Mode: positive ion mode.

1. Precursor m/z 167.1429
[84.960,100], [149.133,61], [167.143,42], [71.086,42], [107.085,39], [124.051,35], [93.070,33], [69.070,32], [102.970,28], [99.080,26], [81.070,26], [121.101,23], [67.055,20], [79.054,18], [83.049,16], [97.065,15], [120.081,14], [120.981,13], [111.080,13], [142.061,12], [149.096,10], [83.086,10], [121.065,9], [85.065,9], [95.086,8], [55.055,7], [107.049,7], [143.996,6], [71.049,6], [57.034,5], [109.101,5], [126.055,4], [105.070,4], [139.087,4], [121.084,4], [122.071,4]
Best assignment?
Losses from the precursor: H2O to 149.133, C2H6O to 121.101, C4H8 to 111.080, C5H8 to 99.080. Low-mass fragments fit 149.133 C11H17+, 121.101 C9H13+, 111.080 C7H11O+, 107.085 C8H11+, 99.080 C6H11O+, 97.065 C6H9O+, 95.086 C7H11+, 93.070 C7H9+, 85.065 C5H9O+, 83.086 C6H11+, 83.049 C5H7O+, 81.070 C6H9+, 79.054 C6H7+, 71.086 C5H11+, 71.049 C4H7O+, 69.070 C5H9+, 67.055 C5H7+, 57.034 C3H5O+, 55.055 C4H7+. No confident formula. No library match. RT 3.3 min.

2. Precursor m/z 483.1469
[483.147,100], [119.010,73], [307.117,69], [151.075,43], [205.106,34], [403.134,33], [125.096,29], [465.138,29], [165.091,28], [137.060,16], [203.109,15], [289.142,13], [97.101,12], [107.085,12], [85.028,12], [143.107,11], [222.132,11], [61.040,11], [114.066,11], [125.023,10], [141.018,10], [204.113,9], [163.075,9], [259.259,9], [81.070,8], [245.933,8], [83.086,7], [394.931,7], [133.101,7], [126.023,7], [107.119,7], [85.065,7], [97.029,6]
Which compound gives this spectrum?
The ion is C20H28NaO12+. A better scan would help confirm this. (p = 0.92). RT 3.3 min.
Peaks: 81.070 C6H9+; 83.086 C6H11+; 85.028 C4H5O2+; 85.065 C5H9O+; 97.029 C5H5O2+; 97.101 C7H13+; 107.085 C8H11+; 119.010 C5H4NaO2+; 125.023 C6H5O3+; 125.096 C8H13O+; 133.101 C10H13+; 137.060 C8H9O2+; 141.018 C6H5O4+; 143.107 C8H15O2+; 151.075 C9H11O2+; 163.075 C10H11O2+; 165.091 C10H13O2+; 205.106 C9H17O5+; 289.142 C17H21O4+; 307.117 C16H19O6+; 465.138 C20H26NaO11+ loss of H2O; 483.147 precursor

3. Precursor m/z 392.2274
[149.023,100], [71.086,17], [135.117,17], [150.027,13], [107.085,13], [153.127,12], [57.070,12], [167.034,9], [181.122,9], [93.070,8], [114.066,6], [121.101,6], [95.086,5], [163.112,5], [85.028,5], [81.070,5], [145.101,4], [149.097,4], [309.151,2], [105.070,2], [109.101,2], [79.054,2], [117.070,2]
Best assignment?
Likely formula C18H30O8 ([M+NH4]+, ion C18H34NO8+). A better scan would help confirm this. (p = 0.91). RT 3.2 min.
Peaks: 57.070 C4H9+; 71.086 C5H11+; 81.070 C6H9+; 85.028 C4H5O2+; 93.070 C7H9+; 95.086 C7H11+; 107.085 C8H11+; 121.101 C9H13+; 135.117 C10H15+; 145.101 C11H13+; 149.023 C8H5O3+; 153.127 C10H17O+; 163.112 C11H15O+; 167.034 C8H7O4+; 181.122 C11H17O2+

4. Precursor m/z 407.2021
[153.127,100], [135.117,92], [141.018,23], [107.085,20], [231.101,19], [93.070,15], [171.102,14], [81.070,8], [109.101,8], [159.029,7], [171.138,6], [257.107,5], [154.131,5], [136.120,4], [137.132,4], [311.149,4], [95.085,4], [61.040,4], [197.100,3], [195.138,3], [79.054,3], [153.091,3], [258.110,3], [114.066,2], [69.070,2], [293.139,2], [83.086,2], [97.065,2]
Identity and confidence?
Low-mass fragments fit 171.138 C10H19O2+, 171.102 C9H15O3+, 159.029 C6H7O5+, 153.127 C10H17O+, 135.117 C10H15+, 109.101 C8H13+, 107.085 C8H11+, 93.070 C7H9+, 81.070 C6H9+. No confident formula. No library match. RT 3.2 min.

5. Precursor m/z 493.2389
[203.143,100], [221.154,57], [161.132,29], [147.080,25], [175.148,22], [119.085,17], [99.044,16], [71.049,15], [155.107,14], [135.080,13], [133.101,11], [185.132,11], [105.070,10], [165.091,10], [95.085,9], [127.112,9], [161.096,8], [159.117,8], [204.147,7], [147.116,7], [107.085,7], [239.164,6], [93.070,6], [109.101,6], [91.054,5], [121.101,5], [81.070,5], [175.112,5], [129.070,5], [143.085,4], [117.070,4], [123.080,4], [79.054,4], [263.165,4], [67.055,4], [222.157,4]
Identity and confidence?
Candidate ion formulas, none certain: C21H37N2O11+, score 0.64. If C21H37N2O11+: main product ions: 263.165 C16H23O3+, 239.164 C14H23O3+, 221.154 C14H21O2+, 203.143 C14H19O+, 185.132 C14H17+, 175.148 C13H19+, 175.112 C12H15O+, 165.091 C10H13O2+, 161.132 C12H17+, 161.096 C11H13O+, 159.117 C12H15+, 155.107 C9H15O2+, 147.116 C11H15+, 147.080 C10H11O+, 143.085 C11H11+, 135.080 C9H11O+, 133.101 C10H13+, 129.070 C10H9+, 127.112 C8H15O+, 123.080 C8H11O+, 121.101 C9H13+, 119.085 C9H11+, 117.070 C9H9+, 109.101 C8H13+, 107.085 C8H11+, 105.070 C8H9+, 99.044 C5H7O2+, 95.085 C7H11+, 93.070 C7H9+, 91.054 C7H7+, 81.070 C6H9+, 79.054 C6H7+, 71.049 C4H7O+, 67.055 C5H7+. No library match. RT 3.3 min.

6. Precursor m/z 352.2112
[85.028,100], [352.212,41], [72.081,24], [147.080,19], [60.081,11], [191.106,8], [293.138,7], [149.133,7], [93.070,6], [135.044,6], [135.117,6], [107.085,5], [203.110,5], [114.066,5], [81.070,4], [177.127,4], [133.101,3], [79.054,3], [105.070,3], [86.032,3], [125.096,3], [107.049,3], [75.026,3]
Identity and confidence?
Likely formula C19H29NO5 ([M+H]+, ion C19H30NO5+). Class: Fatty Acyls. (p = 0.79). RT 3.3 min.
Peaks: 60.081 C3H10N+; 72.081 C4H10N+; 81.070 C6H9+; 85.028 C4H5O2+; 93.070 C7H9+; 107.085 C8H11+; 135.044 C8H7O2+; 135.117 C10H15+; 147.080 C10H11O+; 149.133 C11H17+; 177.127 C12H17O+; 191.106 C12H15O2+; 293.138 C16H21O5+ loss of C3H9N; 352.212 precursor

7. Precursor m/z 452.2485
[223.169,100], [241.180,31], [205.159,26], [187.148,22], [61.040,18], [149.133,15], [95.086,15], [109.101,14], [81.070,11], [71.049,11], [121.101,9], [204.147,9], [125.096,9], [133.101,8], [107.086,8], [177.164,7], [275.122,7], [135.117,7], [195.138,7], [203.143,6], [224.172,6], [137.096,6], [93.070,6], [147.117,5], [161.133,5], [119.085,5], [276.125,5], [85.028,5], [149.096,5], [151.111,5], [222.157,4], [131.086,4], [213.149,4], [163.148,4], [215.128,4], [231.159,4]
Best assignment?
Likely formula C20H34O10 ([M+NH4]+, ion C20H38NO10+). (p = 0.79). RT 3.3 min.
Peaks: 71.049 C4H7O+; 81.070 C6H9+; 85.028 C4H5O2+; 93.070 C7H9+; 95.086 C7H11+; 107.086 C8H11+; 109.101 C8H13+; 119.085 C9H11+; 121.101 C9H13+; 125.096 C8H13O+; 131.086 C10H11+; 133.101 C10H13+; 135.117 C10H15+; 137.096 C9H13O+; 147.117 C11H15+; 149.096 C10H13O+; 149.133 C11H17+; 151.111 C10H15O+; 161.133 C12H17+; 163.148 C12H19+; 177.164 C13H21+; 187.148 C14H19+; 195.138 C12H19O2+; 203.143 C14H19O+; 205.159 C14H21O+; 213.149 C12H21O3+; 215.128 C11H19O4+; 223.169 C14H23O2+; 231.159 C12H23O4+; 241.180 C14H25O3+

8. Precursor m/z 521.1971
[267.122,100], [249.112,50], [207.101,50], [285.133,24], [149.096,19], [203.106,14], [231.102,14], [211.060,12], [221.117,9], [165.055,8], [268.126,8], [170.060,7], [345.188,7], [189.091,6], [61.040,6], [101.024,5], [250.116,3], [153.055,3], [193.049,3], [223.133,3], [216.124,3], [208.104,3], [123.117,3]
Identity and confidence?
Candidate ion formulas, none certain: C21H33N2O13+, score 0.86. If C21H33N2O13+: fragment formulas: 285.133 C14H21O6+, 267.122 C14H19O5+, 249.112 C14H17O4+, 231.102 C14H15O3+, 221.117 C13H17O3+, 211.060 C10H11O5+, 207.101 C12H15O3+, 203.106 C13H15O2+, 189.091 C12H13O2+, 170.060 C11H8NO+, 165.055 C9H9O3+, 149.096 C10H13O+, 101.024 C4H5O3+. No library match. RT 3.1 min.

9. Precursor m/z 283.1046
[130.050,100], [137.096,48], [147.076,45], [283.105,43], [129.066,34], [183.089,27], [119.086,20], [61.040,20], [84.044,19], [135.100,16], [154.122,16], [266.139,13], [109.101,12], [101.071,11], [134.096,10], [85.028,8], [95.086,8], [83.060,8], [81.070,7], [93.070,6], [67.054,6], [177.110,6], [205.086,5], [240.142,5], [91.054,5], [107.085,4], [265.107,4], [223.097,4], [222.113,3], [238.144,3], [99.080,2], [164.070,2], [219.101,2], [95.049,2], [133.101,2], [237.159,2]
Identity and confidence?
Low-mass fragments fit 147.076 C5H11N2O3+, 137.096 C9H13O+, 134.096 C9H12N+, 130.050 C5H8NO3+, 129.066 C5H9N2O2+, 119.086 C9H11+, 109.101 C8H13+, 101.071 C4H9N2O+, 95.086 C7H11+, 93.070 C7H9+, 85.028 C4H5O2+, 84.044 C4H6NO+, 83.060 C4H7N2+, 81.070 C6H9+, 67.054 C5H7+. Often a marker: 84.044 (glutamate or glutamine fragment); isomers are possible. No confident formula. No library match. RT 3.3 min.

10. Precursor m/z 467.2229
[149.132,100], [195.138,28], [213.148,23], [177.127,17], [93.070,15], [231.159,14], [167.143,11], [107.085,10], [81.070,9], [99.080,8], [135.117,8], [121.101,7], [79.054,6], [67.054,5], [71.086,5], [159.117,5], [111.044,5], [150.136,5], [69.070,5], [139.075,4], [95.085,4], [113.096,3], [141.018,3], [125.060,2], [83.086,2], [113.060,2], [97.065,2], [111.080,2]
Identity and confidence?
Best ion formula, uncertain: C19H35N2O11+. (p = 0.77). RT 3.3 min.
Peaks: 67.054 C5H7+; 69.070 C5H9+; 71.086 C5H11+; 79.054 C6H7+; 81.070 C6H9+; 93.070 C7H9+; 99.080 C6H11O+; 107.085 C8H11+; 111.044 C6H7O2+; 121.101 C9H13+; 135.117 C10H15+; 149.132 C11H17+; 159.117 C12H15+; 167.143 C11H19O+; 177.127 C12H17O+; 195.138 C12H19O2+; 213.148 C12H21O3+; 231.159 C12H23O4+

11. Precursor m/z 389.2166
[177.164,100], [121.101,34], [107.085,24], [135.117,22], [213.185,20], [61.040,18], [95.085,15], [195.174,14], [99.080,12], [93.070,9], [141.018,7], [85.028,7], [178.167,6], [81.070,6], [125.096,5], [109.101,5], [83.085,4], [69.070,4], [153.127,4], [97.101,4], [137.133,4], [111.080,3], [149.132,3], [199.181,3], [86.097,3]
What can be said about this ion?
Likely formula C19H32O8 ([M+H]+, ion C19H33O8+). (p = 0.86). RT 3.2 min.
Peaks: 69.070 C5H9+; 81.070 C6H9+; 83.085 C6H11+; 85.028 C4H5O2+; 93.070 C7H9+; 95.085 C7H11+; 97.101 C7H13+; 99.080 C6H11O+; 107.085 C8H11+; 109.101 C8H13+; 121.101 C9H13+; 125.096 C8H13O+; 135.117 C10H15+; 137.133 C10H17+; 141.018 C6H5O4+; 153.127 C10H17O+; 177.164 C13H21+; 195.174 C13H23O+; 213.185 C13H25O2+

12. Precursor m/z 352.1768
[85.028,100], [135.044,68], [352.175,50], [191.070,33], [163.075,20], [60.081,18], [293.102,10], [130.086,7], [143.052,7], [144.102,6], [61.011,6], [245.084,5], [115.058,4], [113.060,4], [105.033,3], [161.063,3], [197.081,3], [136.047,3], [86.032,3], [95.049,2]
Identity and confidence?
Likely formula C18H25NO6 ([M+H]+, ion C18H26NO6+). (p = 0.76). RT 3.3 min.
Candidates for C18H25NO6 [M+H]+, with the chance of each: 9% COc1ccc(C(=O)CCC(=O)OC(CC(=O)[O-])C[N+](C)(C)C)cc1 (in silico); 4% COc1cccc(C(=O)CCC(=O)OC(CC(=O)[O-])C[N+](C)(C)C)c1 (in silico); 87% not listed
Peaks: 60.081 C3H10N+; 85.028 C4H5O2+; 130.086 C6H12NO2+; 135.044 C8H7O2+; 144.102 C7H14NO2+; 163.075 C10H11O2+; 191.070 C11H11O3+; 293.102 C15H17O6+ loss of C3H9N; 352.175 precursor

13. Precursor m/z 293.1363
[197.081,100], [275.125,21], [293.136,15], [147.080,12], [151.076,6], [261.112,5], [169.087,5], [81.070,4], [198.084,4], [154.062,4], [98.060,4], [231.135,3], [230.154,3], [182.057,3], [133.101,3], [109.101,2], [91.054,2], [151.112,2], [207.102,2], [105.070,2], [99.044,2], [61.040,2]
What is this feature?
Losses from the precursor: H2O to 275.125. Low-mass fragments fit 151.076 C9H11O2+. Candidate ion formulas, none certain: C14H22NaO5+, score 0.19. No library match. RT 3.3 min.

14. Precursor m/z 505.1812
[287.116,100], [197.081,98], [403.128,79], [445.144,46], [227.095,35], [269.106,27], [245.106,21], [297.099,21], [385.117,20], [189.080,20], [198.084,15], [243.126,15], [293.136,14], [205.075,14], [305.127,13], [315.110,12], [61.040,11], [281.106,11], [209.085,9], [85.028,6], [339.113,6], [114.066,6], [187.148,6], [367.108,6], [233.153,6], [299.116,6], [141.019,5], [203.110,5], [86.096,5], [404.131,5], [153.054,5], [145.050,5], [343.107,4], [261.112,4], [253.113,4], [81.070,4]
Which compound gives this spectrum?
Low-mass fragments fit 141.019 C6H5O4+, 114.066 C4H8N3O+, 85.028 C4H5O2+. No confident formula. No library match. RT 3.3 min.

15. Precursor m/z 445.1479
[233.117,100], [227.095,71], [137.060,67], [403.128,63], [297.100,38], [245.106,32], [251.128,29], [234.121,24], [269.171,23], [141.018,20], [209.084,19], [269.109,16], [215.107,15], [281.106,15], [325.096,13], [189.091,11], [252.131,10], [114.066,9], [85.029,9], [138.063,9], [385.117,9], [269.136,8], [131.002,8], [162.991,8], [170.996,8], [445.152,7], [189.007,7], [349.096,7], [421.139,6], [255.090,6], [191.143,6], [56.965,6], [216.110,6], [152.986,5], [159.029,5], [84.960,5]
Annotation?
Best ion formula, uncertain: C18H30KO10+. This ion alone may not settle the call. Some main peaks are unassigned, so the spectrum may be mixed. RT 3.2 min.

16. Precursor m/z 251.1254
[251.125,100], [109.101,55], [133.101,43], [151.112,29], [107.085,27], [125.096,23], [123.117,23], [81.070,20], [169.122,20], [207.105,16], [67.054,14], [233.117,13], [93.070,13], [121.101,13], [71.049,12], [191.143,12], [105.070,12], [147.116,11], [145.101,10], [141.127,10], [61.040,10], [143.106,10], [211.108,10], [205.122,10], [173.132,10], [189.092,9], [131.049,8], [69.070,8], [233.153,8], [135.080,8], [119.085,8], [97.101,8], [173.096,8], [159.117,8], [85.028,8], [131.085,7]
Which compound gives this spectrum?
Best ion formula, uncertain: C12H20NaO4+. This ion alone may not settle the call. (p = 0.66). RT 3.2 min.
Peaks: 67.054 C5H7+; 69.070 C5H9+; 71.049 C4H7O+; 81.070 C6H9+; 85.028 C4H5O2+; 93.070 C7H9+; 97.101 C7H13+; 105.070 C8H9+; 107.085 C8H11+; 109.101 C8H13+; 119.085 C9H11+; 121.101 C9H13+; 123.117 C9H15+; 125.096 C8H13O+; 131.049 C9H7O+; 131.085 C10H11+; 133.101 C10H13+; 135.080 C9H11O+; 141.127 C9H17O+; 143.106 C8H15O2+; 145.101 C11H13+; 147.116 C11H15+; 151.112 C10H15O+; 159.117 C12H15+ loss of H5NaO4; 169.122 C10H17O2+ loss of C2H3NaO2; 173.096 C12H13O+ loss of H7NaO3; 251.125 precursor

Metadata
Source: Homo sapiens
MS platform: Q Exactive
Method: C18 RP-UHPLC, positive mode, Q Exactive
Material: urine
Project: IIN - Seed Urine Data
